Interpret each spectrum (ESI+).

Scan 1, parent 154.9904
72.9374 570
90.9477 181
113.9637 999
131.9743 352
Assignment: Likely inorganic or metal-containing ion. RT 2.4 min.

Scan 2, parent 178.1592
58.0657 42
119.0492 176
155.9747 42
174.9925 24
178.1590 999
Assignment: Ion formula probably C12H20N+. RT 2.6 min.

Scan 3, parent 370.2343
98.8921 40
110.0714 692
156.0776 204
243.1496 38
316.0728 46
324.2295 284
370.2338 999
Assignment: Ion formula probably C18H32N3O5+. Class: Carboxylic acids and derivatives. RT 2.5 min.
Fragment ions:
  370.2338: C18H32N3O5+ (precursor)
  243.1496: C15H19N2O+ (C3H13NO4 lost)
  156.0776: C6H10N3O2+
  110.0714: C5H8N3+

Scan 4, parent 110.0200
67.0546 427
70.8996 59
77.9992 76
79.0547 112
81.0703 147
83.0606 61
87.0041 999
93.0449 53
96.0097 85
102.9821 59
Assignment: Reads as magnesium adduct ion (MgC2H4N3O+). This scan alone may not settle the call. RT 2.4 min.

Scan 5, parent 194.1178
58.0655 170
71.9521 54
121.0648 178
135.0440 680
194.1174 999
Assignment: [M]+ of C11H16NO2; best candidate, uncertain: (4-carboxyphenyl)methyl-trimethylazanium, C[N+](C)(C)Cc1ccc(C(=O)O)cc1. RT 2.4 min.
Candidates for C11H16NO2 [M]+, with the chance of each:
  (4-carboxyphenyl)methyl-trimethylazanium, C[N+](C)(C)Cc1ccc(C(=O)O)cc1 0.56
  (3-carboxyphenyl)methyl-trimethylazanium, C[N+](C)(C)Cc1cccc(C(=O)O)c1 0.06
  something else 0.38
Fragment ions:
  194.1174: C11H16NO2+ (precursor)
  135.0440: C8H7O2+ (C3H9N lost)
  121.0648: C8H9O+ (C3H7NO lost)
  58.0655: C3H8N+ (C8H8O2 lost)

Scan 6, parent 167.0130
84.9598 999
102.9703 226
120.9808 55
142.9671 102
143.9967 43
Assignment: Likely inorganic or metal-containing ion. RT 2.4 min.

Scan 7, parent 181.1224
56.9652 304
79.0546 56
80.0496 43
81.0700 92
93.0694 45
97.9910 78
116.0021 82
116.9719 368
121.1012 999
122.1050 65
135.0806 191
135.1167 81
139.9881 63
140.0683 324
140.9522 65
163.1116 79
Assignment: C11H17O2+; most likely C11H16O2 as [M+H]+. No structure assigned. RT 2.7 min.
Candidates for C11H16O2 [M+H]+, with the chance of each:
  Dihydroactinidiolide, CC1(C)CCCC2(C)OC(=O)C=C12 0.29
  5,6,7a-trimethyl-3,3a,4,7-tetrahydro-1-benzofuran-2-one, CC1=C(C)CC2(C)OC(=O)CC2C1 0.08
  O=C1CC2CCCC3CCCC32O1 0.05
  6,6,8-trimethyl-2-oxabicyclo[3.3.1]non-7-en-3-one, CC1=CC(C)(C)C2CC(=O)OC1C2 0.04
  7-oxatricyclo[4.3.3.01,6]dodecan-8-one, O=C1CC23CCCCC2(CCC3)O1 0.03
  something else 0.51
Fragment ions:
  163.1116: C11H15O+ (H2O lost)
  135.1167: C10H15+ (CH2O2 lost)
  135.0806: C9H11O+ (C2H6O lost)
  121.1012: C9H13+ (C2H4O2 lost)
  93.0694: C7H9+ (C4H8O2 lost)
  81.0700: C6H9+ (C5H8O2 lost)
  79.0546: C6H7+ (C5H10O2 lost)

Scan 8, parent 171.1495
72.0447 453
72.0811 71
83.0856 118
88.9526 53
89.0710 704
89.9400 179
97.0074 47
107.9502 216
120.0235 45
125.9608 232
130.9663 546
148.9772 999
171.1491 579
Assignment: Ion formula probably C9H19N2O+. Some main peaks are unassigned, so the spectrum may be mixed. RT 2.5 min.

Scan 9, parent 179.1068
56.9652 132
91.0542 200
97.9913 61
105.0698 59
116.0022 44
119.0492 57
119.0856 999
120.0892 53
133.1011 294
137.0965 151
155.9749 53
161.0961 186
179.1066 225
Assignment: C11H15O2+; most likely C11H14O2 as [M+H]+. No structure assigned. RT 2.7 min.
Fragment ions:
  179.1066: C11H15O2+ (precursor)
  161.0961: C11H13O+ (H2O lost)
  137.0965: C9H13O+ (C2H2O lost)
  133.1011: C10H13+ (CH2O2 lost)
  119.0856: C9H11+ (C2H4O2 lost)
  119.0492: C8H7O+ (C3H8O lost)
  105.0698: C8H9+ (C3H6O2 lost)
  91.0542: C7H7+ (C4H8O2 lost)

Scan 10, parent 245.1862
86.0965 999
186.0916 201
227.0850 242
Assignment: C12H25N2O3+; most likely C12H24N2O3 as [M+H]+. No structure assigned. Class: Carboxylic acids and derivatives. RT 2.3 min.
Candidates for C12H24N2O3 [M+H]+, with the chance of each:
  H-Leu-Ile-OH, CCC(C)C(NC(=O)C(N)CC(C)C)C(=O)O 0.07
  Leucylleucine, CC(C)CC(N)C(=O)NC(CC(C)C)C(=O)O 0.06
  something else 0.87
Fragment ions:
  86.0965: C5H12N+ (C7H13NO3 lost)

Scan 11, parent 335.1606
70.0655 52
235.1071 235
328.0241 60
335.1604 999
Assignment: C17H23N2O5+; most likely C17H22N2O5 as [M+H]+. No structure assigned. This scan alone may not settle the call. RT 2.4 min.
Fragment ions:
  335.1604: C17H23N2O5+ (precursor)
  235.1071: C12H15N2O3+ (C5H8O2 lost)
  70.0655: C4H8N+

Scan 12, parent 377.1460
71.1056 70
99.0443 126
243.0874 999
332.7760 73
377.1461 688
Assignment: [M+H]+ of C17H20N4O6; probably Riboflavin, Cc1cc2nc3c(=O)[nH]c(=O)nc-3n(CC(O)C(O)C(O)CO)c2cc1C or a near isomer. Class: Pteridines and derivatives. RT 2.5 min.
Candidates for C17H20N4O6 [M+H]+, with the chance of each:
  Riboflavin, Cc1cc2nc3c(=O)[nH]c(=O)nc-3n(CC(O)C(O)C(O)CO)c2cc1C 0.45
  Cc1ccc2c(nc3c(=O)[nH]c(=O)nc-3n2CC(O)C(O)C(O)CO)c1C 0.16
  something else 0.39
Fragment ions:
  377.1461: C17H21N4O6+ (precursor)
  243.0874: C12H11N4O2+ (C5H10O4 lost)
  99.0443: C5H7O2+

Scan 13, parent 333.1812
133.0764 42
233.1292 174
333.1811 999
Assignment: C18H25N2O4+; most likely C18H24N2O4 as [M+H]+. No structure assigned. This scan alone may not settle the call. RT 2.6 min.
Fragment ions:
  333.1811: C18H25N2O4+ (precursor)
  233.1292: C13H17N2O2+ (C5H8O2 lost)
  133.0764: C8H9N2+

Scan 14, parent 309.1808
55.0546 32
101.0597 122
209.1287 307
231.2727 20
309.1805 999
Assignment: Ion formula probably C16H25N2O4+. RT 2.3 min.
Fragment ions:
  309.1805: C16H25N2O4+ (precursor)
  209.1287: C11H17N2O2+ (C5H8O2 lost)
  101.0597: C5H9O2+
  55.0546: C4H7+

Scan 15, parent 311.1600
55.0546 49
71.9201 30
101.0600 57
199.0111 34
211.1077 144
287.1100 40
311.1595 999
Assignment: Ion formula probably C15H23N2O5+. This scan alone may not settle the call. RT 2.3 min.
Fragment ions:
  311.1595: C15H23N2O5+ (precursor)
  211.1077: C10H15N2O3+ (C5H8O2 lost)
  101.0600: C5H9O2+
  55.0546: C4H7+

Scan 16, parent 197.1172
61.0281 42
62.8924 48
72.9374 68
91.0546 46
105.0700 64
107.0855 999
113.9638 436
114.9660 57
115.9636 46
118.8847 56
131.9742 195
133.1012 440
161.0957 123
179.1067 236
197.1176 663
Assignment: [M+H]+ of C11H16O3, probably Loliolide, CC1(C)CC(O)CC2(C)OC(=O)C=C12. Class: Benzofurans. RT 2.6 min.
Candidates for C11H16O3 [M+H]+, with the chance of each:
  Loliolide, CC1(C)CC(O)CC2(C)OC(=O)C=C12 0.87
  something else 0.13
Fragment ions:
  197.1176: C11H17O3+ (precursor)
  179.1067: C11H15O2+ (H2O lost)
  161.0957: C11H13O+ (2 H2O lost)
  133.1012: C10H13+ (CH2O2 + H2O lost)
  107.0855: C8H11+ (C3H6O3 lost)
  105.0700: C8H9+ (C3H8O3 lost)
  91.0546: C7H7+ (C4H10O3 lost)
  61.0281: C2H5O2+ (C9H12O lost)

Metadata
Sample origin: Rattus
Acquired on: Q Exactive
Preparation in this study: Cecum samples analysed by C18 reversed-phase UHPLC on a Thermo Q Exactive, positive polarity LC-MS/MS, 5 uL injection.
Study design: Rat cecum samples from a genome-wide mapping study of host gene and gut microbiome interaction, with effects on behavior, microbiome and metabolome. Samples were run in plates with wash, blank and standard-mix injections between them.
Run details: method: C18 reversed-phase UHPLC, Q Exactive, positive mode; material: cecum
Title: SEED - Rat Cecum
Keywords: SEED, CMI, rat, cecum
MassIVE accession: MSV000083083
